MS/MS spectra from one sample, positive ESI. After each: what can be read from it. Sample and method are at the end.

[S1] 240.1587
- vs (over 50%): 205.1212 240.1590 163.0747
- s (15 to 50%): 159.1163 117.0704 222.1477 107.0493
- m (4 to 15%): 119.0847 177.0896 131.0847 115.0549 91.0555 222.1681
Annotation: Mass differences fit H2O to 222.1477, H2O + NH3 to 205.1212. Fragments with one fitting formula: 107.0493 C7H7O+. Elutes at 0.4 min.

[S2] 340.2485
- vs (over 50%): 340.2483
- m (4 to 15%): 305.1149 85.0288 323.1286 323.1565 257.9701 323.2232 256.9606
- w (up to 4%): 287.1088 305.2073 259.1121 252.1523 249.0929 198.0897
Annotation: Best ion formula, uncertain: C19H34NO4+. A better scan would help confirm this. Elutes at 0.6 min.

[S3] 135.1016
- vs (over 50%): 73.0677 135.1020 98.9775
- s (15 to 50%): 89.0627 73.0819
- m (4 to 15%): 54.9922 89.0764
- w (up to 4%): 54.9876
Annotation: Ion C6H15O3+, likely [M+H]+ of C6H14O3; structure open. Some main peaks are unassigned, so the spectrum may be mixed. Elutes at 1.1 min.

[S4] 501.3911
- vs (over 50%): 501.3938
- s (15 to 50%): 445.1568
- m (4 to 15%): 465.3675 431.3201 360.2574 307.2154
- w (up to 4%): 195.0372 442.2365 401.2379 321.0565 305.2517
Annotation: Best ion formula, uncertain: C32H53O4+. A better scan would help confirm this. Elutes at 1.2 min.

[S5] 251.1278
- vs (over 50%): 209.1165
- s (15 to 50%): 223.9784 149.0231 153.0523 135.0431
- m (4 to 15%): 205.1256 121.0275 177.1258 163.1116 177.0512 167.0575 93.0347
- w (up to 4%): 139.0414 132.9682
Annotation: Ion C14H19O4+, likely [M+H]+ of C14H18O4; structure open. A better scan would help confirm this. Confidence 0.77. Elutes at 0.6 min.
Candidates, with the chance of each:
CCCCCc1oc(CCC(=O)O)c(C(=O)O)c1C as [M+H-H2O]+ 0.15
(5-methoxy-2,2-dimethyl-3,4-dihydrochromen-7-yl) acetate, COc1cc(OC(C)=O)cc2c1CCC(C)(C)O2 as [M+H]+ 0.05
(7-methoxy-2,2-dimethyl-3,4-dihydrochromen-6-yl) acetate, COc1cc2c(cc1OC(C)=O)CCC(C)(C)O2 as [M+H]+ 0.04
Trichorin B, COc1ccc(C=C(C)C)c(OC(C)=O)c1OC as [M+H]+ 0.03
none of these 0.73
Peak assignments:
209.1165: C12H17O3+ (C2H2O lost)
163.1116: C11H15O+ (C3H4O3 lost)
149.0231: C8H5O3+

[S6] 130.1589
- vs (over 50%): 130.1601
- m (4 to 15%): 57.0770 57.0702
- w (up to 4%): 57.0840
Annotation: The ion is C8H20N+. Elutes at 0.5 min.

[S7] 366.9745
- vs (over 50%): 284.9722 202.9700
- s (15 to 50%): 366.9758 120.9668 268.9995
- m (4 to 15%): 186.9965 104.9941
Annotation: Likely inorganic or metal-containing ion. Confidence 0.80. Elutes at 0.5 min.

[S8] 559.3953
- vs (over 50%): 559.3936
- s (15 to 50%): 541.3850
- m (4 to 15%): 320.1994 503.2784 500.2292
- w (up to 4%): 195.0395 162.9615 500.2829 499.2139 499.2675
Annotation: Formula candidates: C29H55N2O8+ (score 0.87, explains 36%). If right, neutral C29H54N2O8, [M+H]+. Assuming C29H55N2O8+: assigned ions: 541.3850 C29H53N2O7+, 195.0395 C8H7N2O4+. Mass differences fit H2O to 541.3850. Elutes at 1.4 min.

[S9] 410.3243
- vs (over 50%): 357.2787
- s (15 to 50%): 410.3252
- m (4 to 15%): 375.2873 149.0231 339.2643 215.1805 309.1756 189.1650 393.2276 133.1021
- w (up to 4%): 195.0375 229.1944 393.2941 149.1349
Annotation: Best ion formula, uncertain: C24H44NO4+. A better scan would help confirm this. Confidence 0.63. Elutes at 0.8 min.
Peak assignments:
410.3252: C24H44NO4+ (precursor)
357.2787: C24H37O2+ (2 H2O + NH3 lost)
215.1805: C16H23+
149.0231: C8H5O3+
133.1021: C10H13+

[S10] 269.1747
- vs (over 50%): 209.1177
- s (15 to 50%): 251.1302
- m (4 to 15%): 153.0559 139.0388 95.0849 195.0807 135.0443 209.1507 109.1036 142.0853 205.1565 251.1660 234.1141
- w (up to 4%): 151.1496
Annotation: Best ion formula, uncertain: C15H25O4+. This spectrum alone may not be enough to confirm it. Confidence 0.69. Elutes at 0.5 min.
Peak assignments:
209.1177: C12H17O3+ (C3H8O lost)
139.0388: C7H7O3+
135.0443: C8H7O2+
95.0849: C7H11+

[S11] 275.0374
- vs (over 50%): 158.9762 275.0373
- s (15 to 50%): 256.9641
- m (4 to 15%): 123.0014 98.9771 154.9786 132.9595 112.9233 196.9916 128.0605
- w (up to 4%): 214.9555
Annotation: Likely inorganic or metal-containing ion. Confidence 0.65. Elutes at 0.9 min.

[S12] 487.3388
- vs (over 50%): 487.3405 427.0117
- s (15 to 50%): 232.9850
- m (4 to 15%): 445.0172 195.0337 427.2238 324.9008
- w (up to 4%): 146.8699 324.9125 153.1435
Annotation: Best ion formula, uncertain: C28H48NaO5+. Another ion of the same compound would help confirm this. Elutes at 1.1 min.

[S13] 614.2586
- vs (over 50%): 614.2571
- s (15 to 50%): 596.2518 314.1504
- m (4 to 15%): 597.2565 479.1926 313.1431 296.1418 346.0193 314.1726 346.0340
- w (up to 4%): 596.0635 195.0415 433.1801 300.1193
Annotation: Formula candidates: C32H40NO11+ (score 0.78, explains 85%); C27H45NNaO11S+ (score 0.11, explains 92%). If right, neutral C32H39NO11, [M+H]+. Assuming C32H40NO11+: fragment formulas: 596.2518 C32H38NO10+, 479.1926 C24H31O10+, 433.1801 C30H25O3+, 346.0193 C15H8NO9+, 313.1431 C19H21O4+. Elutes at 0.6 min.

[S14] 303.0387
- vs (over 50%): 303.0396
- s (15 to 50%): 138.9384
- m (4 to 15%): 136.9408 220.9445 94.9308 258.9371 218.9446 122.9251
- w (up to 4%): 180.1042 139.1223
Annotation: Likely inorganic or metal-containing ion. Confidence 0.80. Elutes at 0.5 min.

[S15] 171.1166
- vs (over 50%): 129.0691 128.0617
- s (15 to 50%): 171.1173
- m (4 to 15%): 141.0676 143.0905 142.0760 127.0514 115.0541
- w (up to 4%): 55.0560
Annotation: Best ion formula, uncertain: C13H15+. This spectrum alone may not be enough to confirm it. Confidence 0.84. Elutes at 0.6 min.
Peak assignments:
171.1173: C13H15+ (precursor)
129.0691: C10H9+ (C3H6 lost)
128.0617: C10H8+•
115.0541: C9H7+ (C4H8 lost)

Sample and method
Sample origin: Homo sapiens
Sample: material: plasma; method: QTOF positive mode
Data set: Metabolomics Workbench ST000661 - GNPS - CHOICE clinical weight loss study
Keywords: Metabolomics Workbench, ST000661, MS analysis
